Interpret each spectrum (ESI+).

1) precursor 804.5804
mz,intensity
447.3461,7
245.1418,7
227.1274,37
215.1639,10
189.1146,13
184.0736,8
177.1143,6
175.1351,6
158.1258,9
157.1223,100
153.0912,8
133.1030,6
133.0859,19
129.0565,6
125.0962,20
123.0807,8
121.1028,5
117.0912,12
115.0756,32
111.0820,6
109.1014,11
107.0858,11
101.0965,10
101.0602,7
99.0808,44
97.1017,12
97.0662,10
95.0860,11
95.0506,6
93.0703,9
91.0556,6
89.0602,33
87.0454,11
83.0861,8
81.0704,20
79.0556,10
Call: By mass alone: 157.1223 C9H17O2+, 133.0859 C6H13O3+, 125.0962 C8H13O+, 123.0807 C8H11O+, 117.0912 C6H13O2+, 115.0756 C6H11O2+, 109.1014 C8H13+, 107.0858 C8H11+, 101.0965 C6H13O+, 101.0602 C5H9O2+, 99.0808 C6H11O+, 97.1017 C7H13+, 95.0860 C7H11+, 93.0703 C7H9+, 89.0602 C4H9O2+, 83.0861 C6H11+, 81.0704 C6H9+. Possible markers: 133.0859 (polyethylene glycol unit), 89.0602 (polyethylene glycol unit). Formula: undetermined. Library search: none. Elutes at 5.0 min.

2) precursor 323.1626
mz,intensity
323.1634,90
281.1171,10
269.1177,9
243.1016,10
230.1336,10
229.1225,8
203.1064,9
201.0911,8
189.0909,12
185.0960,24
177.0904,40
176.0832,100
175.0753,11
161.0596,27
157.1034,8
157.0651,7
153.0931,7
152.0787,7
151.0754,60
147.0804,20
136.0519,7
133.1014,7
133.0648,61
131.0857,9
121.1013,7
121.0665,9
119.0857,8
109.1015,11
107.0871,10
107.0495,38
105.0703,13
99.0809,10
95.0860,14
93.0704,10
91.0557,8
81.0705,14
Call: By mass alone: 133.1014 C10H13+, 131.0857 C10H11+, 121.1013 C9H13+, 119.0857 C9H11+, 109.1015 C8H13+, 107.0495 C7H7O+, 105.0703 C8H9+, 99.0809 C6H11O+, 95.0860 C7H11+, 93.0704 C7H9+, 81.0705 C6H9+. Formula: undetermined. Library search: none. Elutes at 5.0 min.

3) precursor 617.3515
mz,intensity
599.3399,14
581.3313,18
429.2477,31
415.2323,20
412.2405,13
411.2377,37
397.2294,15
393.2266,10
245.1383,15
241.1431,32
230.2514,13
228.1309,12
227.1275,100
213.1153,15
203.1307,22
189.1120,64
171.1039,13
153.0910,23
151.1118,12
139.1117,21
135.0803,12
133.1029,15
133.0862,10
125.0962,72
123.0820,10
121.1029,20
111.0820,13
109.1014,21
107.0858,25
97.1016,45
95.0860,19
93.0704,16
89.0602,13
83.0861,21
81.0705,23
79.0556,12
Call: Ion formula probably C31H53O12+. Elutes at 5.0 min.
Peak assignments: m/z 81.0705 C6H9+; m/z 83.0861 C6H11+; m/z 89.0602 C4H9O2+; m/z 93.0704 C7H9+; m/z 95.0860 C7H11+; m/z 97.1016 C7H13+; m/z 107.0858 C8H11+; m/z 109.1014 C8H13+; m/z 125.0962 C8H13O+; m/z 133.0862 C6H13O3+; m/z 135.0803 C9H11O+; m/z 139.1117 C9H15O+; m/z 151.1118 C10H15O+; m/z 153.0910 C9H13O2+; m/z 189.1120 C9H17O4+; m/z 227.1275 C12H19O4+; m/z 241.1431 C13H21O4+; m/z 245.1383 C12H21O5+; m/z 393.2266 C22H33O6+; m/z 411.2377 C22H35O7+; m/z 415.2323 C21H35O8+; m/z 429.2477 C22H37O8+; m/z 581.3313 C31H49O10+

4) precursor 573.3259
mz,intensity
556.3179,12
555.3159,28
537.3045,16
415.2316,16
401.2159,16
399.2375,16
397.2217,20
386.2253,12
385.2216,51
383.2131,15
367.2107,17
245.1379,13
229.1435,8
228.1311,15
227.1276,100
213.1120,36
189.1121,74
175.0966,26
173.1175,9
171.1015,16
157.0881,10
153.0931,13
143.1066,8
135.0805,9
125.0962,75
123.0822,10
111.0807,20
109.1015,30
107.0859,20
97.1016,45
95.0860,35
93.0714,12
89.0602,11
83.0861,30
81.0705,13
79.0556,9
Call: Ion formula probably C29H49O11+. This ion alone may not settle the call. (p = 0.56). Elutes at 5.0 min.
Peak assignments: m/z 81.0705 C6H9+; m/z 83.0861 C6H11+; m/z 89.0602 C4H9O2+; m/z 95.0860 C7H11+; m/z 97.1016 C7H13+; m/z 107.0859 C8H11+; m/z 109.1015 C8H13+; m/z 111.0807 C7H11O+; m/z 125.0962 C8H13O+; m/z 135.0805 C9H11O+; m/z 143.1066 C8H15O2+; m/z 171.1015 C9H15O3+; m/z 173.1175 C9H17O3+; m/z 175.0966 C8H15O4+; m/z 189.1121 C9H17O4+; m/z 213.1120 C11H17O4+; m/z 227.1276 C12H19O4+; m/z 229.1435 C12H21O4+; m/z 245.1379 C12H21O5+; m/z 367.2107 C20H31O6+; m/z 385.2216 C20H33O7+; m/z 397.2217 C21H33O7+; m/z 399.2375 C21H35O7+; m/z 401.2159 C20H33O8+; m/z 415.2316 C21H35O8+; m/z 537.3045 C29H45O9+; m/z 555.3159 C29H47O10+

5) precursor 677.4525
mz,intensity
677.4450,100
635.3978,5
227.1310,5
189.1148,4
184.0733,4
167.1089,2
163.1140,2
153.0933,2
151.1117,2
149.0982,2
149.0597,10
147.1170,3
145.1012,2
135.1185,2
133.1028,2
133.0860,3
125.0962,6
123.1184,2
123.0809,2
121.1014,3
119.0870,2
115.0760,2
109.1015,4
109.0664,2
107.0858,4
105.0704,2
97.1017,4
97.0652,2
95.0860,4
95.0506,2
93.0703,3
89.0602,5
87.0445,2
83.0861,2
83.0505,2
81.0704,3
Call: By mass alone: 147.1170 C11H15+, 145.1012 C11H13+, 133.0860 C6H13O3+, 125.0962 C8H13O+, 123.0809 C8H11O+, 121.1014 C9H13+, 115.0760 C6H11O2+, 109.1015 C8H13+, 107.0858 C8H11+, 105.0704 C8H9+, 97.1017 C7H13+, 97.0652 C6H9O+, 95.0860 C7H11+, 93.0703 C7H9+, 89.0602 C4H9O2+, 87.0445 C4H7O2+, 83.0861 C6H11+, 81.0704 C6H9+. Possible markers: 133.0860 (polyethylene glycol unit), 89.0602 (polyethylene glycol unit). Formula: undetermined. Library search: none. Elutes at 5.0 min.

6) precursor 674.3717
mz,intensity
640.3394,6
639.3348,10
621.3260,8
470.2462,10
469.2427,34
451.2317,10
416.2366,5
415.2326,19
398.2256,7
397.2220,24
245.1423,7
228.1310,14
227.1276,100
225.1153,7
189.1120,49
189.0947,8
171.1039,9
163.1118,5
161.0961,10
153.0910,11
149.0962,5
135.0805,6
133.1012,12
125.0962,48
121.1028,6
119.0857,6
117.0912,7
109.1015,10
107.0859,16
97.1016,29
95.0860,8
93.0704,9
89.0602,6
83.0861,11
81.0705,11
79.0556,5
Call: Precursor loses H2O + NH3 to 639.3348. By mass alone: 163.1118 C11H15O+, 149.0962 C10H13O+, 135.0805 C9H11O+, 133.1012 C10H13+, 125.0962 C8H13O+, 119.0857 C9H11+, 117.0912 C6H13O2+, 109.1015 C8H13+, 107.0859 C8H11+, 97.1016 C7H13+, 95.0860 C7H11+, 93.0704 C7H9+, 89.0602 C4H9O2+, 83.0861 C6H11+, 81.0705 C6H9+. Formula: undetermined. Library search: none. Elutes at 5.0 min.

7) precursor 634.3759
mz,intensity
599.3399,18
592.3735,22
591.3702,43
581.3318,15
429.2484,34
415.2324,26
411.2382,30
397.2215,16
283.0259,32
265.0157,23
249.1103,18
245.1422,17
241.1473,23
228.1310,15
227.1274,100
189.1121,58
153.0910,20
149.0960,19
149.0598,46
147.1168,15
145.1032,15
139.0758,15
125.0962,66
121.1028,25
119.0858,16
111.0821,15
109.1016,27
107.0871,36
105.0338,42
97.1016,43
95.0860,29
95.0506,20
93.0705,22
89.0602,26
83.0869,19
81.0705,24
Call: Ion formula probably C31H56NO12+. (p = 0.57). Elutes at 5.0 min.
Peak assignments: m/z 81.0705 C6H9+; m/z 89.0602 C4H9O2+; m/z 93.0705 C7H9+; m/z 95.0860 C7H11+; m/z 97.1016 C7H13+; m/z 105.0338 C7H5O+; m/z 109.1016 C8H13+; m/z 119.0858 C9H11+; m/z 125.0962 C8H13O+; m/z 139.0758 C8H11O2+; m/z 147.1168 C11H15+; m/z 149.0598 C9H9O2+; m/z 149.0960 C10H13O+; m/z 153.0910 C9H13O2+; m/z 189.1121 C9H17O4+; m/z 227.1274 C12H19O4+; m/z 241.1473 C16H19NO+•; m/z 245.1422 C15H19NO2+•; m/z 397.2215 C21H33O7+; m/z 411.2382 C22H35O7+; m/z 415.2324 C21H35O8+; m/z 429.2484 C22H37O8+; m/z 581.3318 C31H49O10+

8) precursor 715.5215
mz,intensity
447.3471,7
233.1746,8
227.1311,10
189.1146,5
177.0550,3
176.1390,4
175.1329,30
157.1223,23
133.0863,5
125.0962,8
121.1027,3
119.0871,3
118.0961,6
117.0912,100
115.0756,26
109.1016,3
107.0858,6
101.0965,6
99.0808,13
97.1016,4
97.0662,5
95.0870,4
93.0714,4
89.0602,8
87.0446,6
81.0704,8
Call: Tentatively PPG (12), CC(O)COC(C)COC(C)COC(C)COC(C)COC(C)COC(C)COC(C)COC(C)COC(C)COC(C)COC(C)CO (C36H74O13, [M+H]+). Likely class: Organooxygen compounds. (p = 0.65). Elutes at 5.0 min.
Structure candidates for C36H74O13 [M+H]+, most likely first: 65% PPG (12), CC(O)COC(C)COC(C)COC(C)COC(C)COC(C)COC(C)COC(C)COC(C)COC(C)COC(C)COC(C)CO; 35% something else
Peak assignments: m/z 81.0704 C6H9+; m/z 87.0446 C4H7O2+; m/z 89.0602 C4H9O2+; m/z 97.1016 C7H13+; m/z 99.0808 C6H11O+; m/z 101.0965 C6H13O+; m/z 107.0858 C8H11+; m/z 115.0756 C6H11O2+; m/z 117.0912 C6H13O2+; m/z 125.0962 C8H13O+; m/z 133.0863 C6H13O3+; m/z 157.1223 C9H17O2+; m/z 175.1329 C9H19O3+; m/z 233.1746 C12H25O4+

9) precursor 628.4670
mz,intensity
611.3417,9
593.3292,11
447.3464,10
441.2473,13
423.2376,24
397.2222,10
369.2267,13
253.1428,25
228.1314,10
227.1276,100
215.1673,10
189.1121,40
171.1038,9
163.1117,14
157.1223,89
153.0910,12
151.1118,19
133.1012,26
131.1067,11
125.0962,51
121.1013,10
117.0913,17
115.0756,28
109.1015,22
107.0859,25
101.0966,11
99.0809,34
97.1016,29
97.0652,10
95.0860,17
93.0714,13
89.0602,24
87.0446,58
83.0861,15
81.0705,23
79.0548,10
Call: By mass alone: 157.1223 C9H17O2+, 151.1118 C10H15O+, 133.1012 C10H13+, 131.1067 C7H15O2+, 125.0962 C8H13O+, 121.1013 C9H13+, 117.0913 C6H13O2+, 115.0756 C6H11O2+, 109.1015 C8H13+, 107.0859 C8H11+, 101.0966 C6H13O+, 99.0809 C6H11O+, 97.1016 C7H13+, 97.0652 C6H9O+, 95.0860 C7H11+, 89.0602 C4H9O2+, 87.0446 C4H7O2+, 83.0861 C6H11+, 81.0705 C6H9+, 79.0548 C6H7+. Possible markers: 89.0602 (polyethylene glycol unit). Candidate ion formulas, none certain: C35H67NO6P+ (96% of fragment height). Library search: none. Elutes at 5.0 min.

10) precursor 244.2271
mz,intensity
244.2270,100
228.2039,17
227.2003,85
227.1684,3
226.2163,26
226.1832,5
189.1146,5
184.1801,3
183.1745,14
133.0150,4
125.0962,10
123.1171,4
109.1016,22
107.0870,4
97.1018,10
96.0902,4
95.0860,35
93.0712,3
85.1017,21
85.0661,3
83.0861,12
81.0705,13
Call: Tentatively N-lauroylethanolamine, CCCCCCCCCCCC(=O)NCCO or a related isomer (C14H29NO2, [M+H]+). Likely class: Organonitrogen compounds. (p = 0.51). Elutes at 5.0 min.
Structure candidates for C14H29NO2 [M+H]+, most likely first: 51% N-lauroylethanolamine, CCCCCCCCCCCC(=O)NCCO; 11% N-(3-hydroxypropyl)undecanamide, CCCCCCCCCCC(=O)NCCCO; 5% 2-aminoethyl dodecanoate, CCCCCCCCCCCC(=O)OCCN; 33% something else
Peak assignments: m/z 81.0705 C6H9+; m/z 83.0861 C6H11+; m/z 85.1017 C6H13+; m/z 95.0860 C7H11+; m/z 97.1018 C7H13+; m/z 109.1016 C8H13+; m/z 123.1171 C9H15+; m/z 125.0962 C8H13O+; m/z 183.1745 C12H23O+; m/z 226.2163 C14H28NO+; m/z 227.2003 C14H27O2+; m/z 244.2270 precursor

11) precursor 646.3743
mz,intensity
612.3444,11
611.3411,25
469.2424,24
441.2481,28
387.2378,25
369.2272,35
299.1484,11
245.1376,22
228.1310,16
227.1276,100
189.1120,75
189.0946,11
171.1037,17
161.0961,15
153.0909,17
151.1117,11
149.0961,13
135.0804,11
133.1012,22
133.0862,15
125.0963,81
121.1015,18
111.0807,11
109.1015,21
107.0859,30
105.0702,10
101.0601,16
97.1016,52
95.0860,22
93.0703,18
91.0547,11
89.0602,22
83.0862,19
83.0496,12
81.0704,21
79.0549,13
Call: By mass alone: 151.1117 C10H15O+, 149.0961 C10H13O+, 135.0804 C9H11O+, 133.1012 C10H13+, 133.0862 C6H13O3+, 125.0963 C8H13O+, 121.1015 C9H13+, 111.0807 C7H11O+, 109.1015 C8H13+, 107.0859 C8H11+, 105.0702 C8H9+, 101.0601 C5H9O2+, 97.1016 C7H13+, 95.0860 C7H11+, 93.0703 C7H9+, 91.0547 C7H7+, 89.0602 C4H9O2+, 83.0862 C6H11+, 83.0496 C5H7O+, 81.0704 C6H9+, 79.0549 C6H7+. Possible markers: 89.0602 (polyethylene glycol unit). Formula: undetermined. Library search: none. Elutes at 4.9 min.

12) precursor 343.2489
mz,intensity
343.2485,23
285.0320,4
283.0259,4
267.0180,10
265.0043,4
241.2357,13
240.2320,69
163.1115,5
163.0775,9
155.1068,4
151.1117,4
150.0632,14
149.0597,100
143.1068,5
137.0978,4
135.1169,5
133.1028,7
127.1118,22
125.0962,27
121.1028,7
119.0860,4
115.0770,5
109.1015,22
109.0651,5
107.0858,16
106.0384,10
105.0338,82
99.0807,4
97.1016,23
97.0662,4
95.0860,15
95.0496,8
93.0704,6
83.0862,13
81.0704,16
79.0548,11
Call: Ion C19H35O5+, likely [M+H]+ of C19H34O5; structure open. (p = 0.76). Elutes at 5.0 min.
Peak assignments: m/z 79.0548 C6H7+; m/z 81.0704 C6H9+; m/z 83.0862 C6H11+; m/z 93.0704 C7H9+; m/z 95.0496 C6H7O+; m/z 95.0860 C7H11+; m/z 97.1016 C7H13+; m/z 99.0807 C6H11O+; m/z 105.0338 C7H5O+; m/z 107.0858 C8H11+; m/z 109.0651 C7H9O+; m/z 109.1015 C8H13+; m/z 119.0860 C9H11+; m/z 125.0962 C8H13O+; m/z 127.1118 C8H15O+; m/z 135.1169 C10H15+; m/z 143.1068 C8H15O2+; m/z 149.0597 C9H9O2+; m/z 151.1117 C10H15O+; m/z 155.1068 C9H15O2+; m/z 163.1115 C11H15O+; m/z 343.2485 precursor

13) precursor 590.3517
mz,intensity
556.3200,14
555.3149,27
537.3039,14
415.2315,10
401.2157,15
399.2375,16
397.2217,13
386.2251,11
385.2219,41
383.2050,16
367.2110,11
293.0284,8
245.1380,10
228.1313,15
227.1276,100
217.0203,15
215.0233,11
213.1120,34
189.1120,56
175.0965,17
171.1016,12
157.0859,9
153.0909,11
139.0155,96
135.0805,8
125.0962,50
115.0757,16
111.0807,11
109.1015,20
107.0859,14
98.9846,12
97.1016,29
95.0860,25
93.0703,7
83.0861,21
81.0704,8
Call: Ion formula probably C29H52NO11+. A better scan would help confirm this. (p = 0.58). Elutes at 5.0 min.
Peak assignments: m/z 81.0704 C6H9+; m/z 83.0861 C6H11+; m/z 93.0703 C7H9+; m/z 95.0860 C7H11+; m/z 97.1016 C7H13+; m/z 107.0859 C8H11+; m/z 109.1015 C8H13+; m/z 111.0807 C7H11O+; m/z 115.0757 C6H11O2+; m/z 125.0962 C8H13O+; m/z 135.0805 C9H11O+; m/z 153.0909 C9H13O2+; m/z 157.0859 C8H13O3+; m/z 171.1016 C9H15O3+; m/z 175.0965 C8H15O4+; m/z 189.1120 C9H17O4+; m/z 213.1120 C11H17O4+; m/z 227.1276 C12H19O4+; m/z 245.1380 C12H21O5+; m/z 293.0284 C13H9O8+; m/z 367.2110 C20H31O6+; m/z 383.2050 C20H31O7+; m/z 385.2219 C20H33O7+; m/z 397.2217 C21H33O7+; m/z 399.2375 C21H35O7+; m/z 401.2157 C20H33O8+; m/z 415.2315 C21H35O8+; m/z 537.3039 C29H45O9+; m/z 555.3149 C29H47O10+

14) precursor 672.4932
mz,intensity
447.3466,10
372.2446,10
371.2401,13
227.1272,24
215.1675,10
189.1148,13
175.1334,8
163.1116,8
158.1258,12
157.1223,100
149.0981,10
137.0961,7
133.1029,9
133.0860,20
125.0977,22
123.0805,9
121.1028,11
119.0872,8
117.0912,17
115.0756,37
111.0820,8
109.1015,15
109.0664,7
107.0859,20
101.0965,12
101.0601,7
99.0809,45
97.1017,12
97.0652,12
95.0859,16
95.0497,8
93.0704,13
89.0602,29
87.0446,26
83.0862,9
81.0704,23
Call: Ion formula probably C33H70NO12+. A better scan would help confirm this. (p = 0.68). Elutes at 5.0 min.
Peak assignments: m/z 81.0704 C6H9+; m/z 83.0862 C6H11+; m/z 87.0446 C4H7O2+; m/z 89.0602 C4H9O2+; m/z 93.0704 C7H9+; m/z 95.0497 C6H7O+; m/z 95.0859 C7H11+; m/z 97.0652 C6H9O+; m/z 97.1017 C7H13+; m/z 99.0809 C6H11O+; m/z 101.0601 C5H9O2+; m/z 101.0965 C6H13O+; m/z 107.0859 C8H11+; m/z 109.1015 C8H13+; m/z 115.0756 C6H11O2+; m/z 117.0912 C6H13O2+; m/z 123.0805 C8H11O+; m/z 133.0860 C6H13O3+; m/z 137.0961 C9H13O+; m/z 157.1223 C9H17O2+; m/z 163.1116 C11H15O+; m/z 175.1334 C9H19O3+; m/z 189.1148 C12H15NO+•; m/z 215.1675 C15H21N+•; m/z 227.1272 C12H19O4+

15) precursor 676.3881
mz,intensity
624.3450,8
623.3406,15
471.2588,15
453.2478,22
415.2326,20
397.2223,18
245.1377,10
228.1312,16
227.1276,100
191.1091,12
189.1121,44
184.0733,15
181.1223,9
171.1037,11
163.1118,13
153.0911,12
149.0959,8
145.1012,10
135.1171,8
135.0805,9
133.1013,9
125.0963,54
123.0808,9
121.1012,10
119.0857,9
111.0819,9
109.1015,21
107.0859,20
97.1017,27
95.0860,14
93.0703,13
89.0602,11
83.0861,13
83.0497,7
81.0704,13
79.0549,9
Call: By mass alone: 163.1118 C11H15O+, 145.1012 C11H13+, 135.1171 C10H15+, 135.0805 C9H11O+, 133.1013 C10H13+, 125.0963 C8H13O+, 123.0808 C8H11O+, 121.1012 C9H13+, 119.0857 C9H11+, 109.1015 C8H13+, 107.0859 C8H11+, 97.1017 C7H13+, 95.0860 C7H11+, 93.0703 C7H9+, 89.0602 C4H9O2+, 83.0861 C6H11+, 83.0497 C5H7O+, 81.0704 C6H9+, 79.0549 C6H7+. Candidate ion formulas, none certain: C33H58NO13+ (92% of fragment height). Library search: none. Elutes at 4.9 min.

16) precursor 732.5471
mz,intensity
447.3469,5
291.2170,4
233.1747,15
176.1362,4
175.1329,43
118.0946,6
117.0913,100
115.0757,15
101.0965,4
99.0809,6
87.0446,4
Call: Tentatively PPG (12), CC(O)COC(C)COC(C)COC(C)COC(C)COC(C)COC(C)COC(C)COC(C)COC(C)COC(C)COC(C)CO (C36H74O13, [M+NH4]+). Likely class: Organooxygen compounds. (p = 0.70). Elutes at 5.0 min.
Structure candidates for C36H74O13 [M+NH4]+, most likely first: 70% PPG (12), CC(O)COC(C)COC(C)COC(C)COC(C)COC(C)COC(C)COC(C)COC(C)COC(C)COC(C)COC(C)CO; 5% OCCCOCCCOCCCOCCCOCCCOCCCOCCCOCCCOCCCOCCCOCCCOCCCO; 25% something else
Peak assignments: m/z 87.0446 C4H7O2+; m/z 99.0809 C6H11O+; m/z 101.0965 C6H13O+; m/z 115.0757 C6H11O2+; m/z 117.0913 C6H13O2+; m/z 175.1329 C9H19O3+; m/z 233.1747 C12H25O4+

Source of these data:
Listed for the study as a whole: Homo sapiens, environmental samples
Instrument: Orbitrap (Q-Exactive)
Study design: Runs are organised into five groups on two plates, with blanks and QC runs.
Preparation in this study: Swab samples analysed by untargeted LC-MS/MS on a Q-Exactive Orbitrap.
Sample metadata: material: swab
Accession: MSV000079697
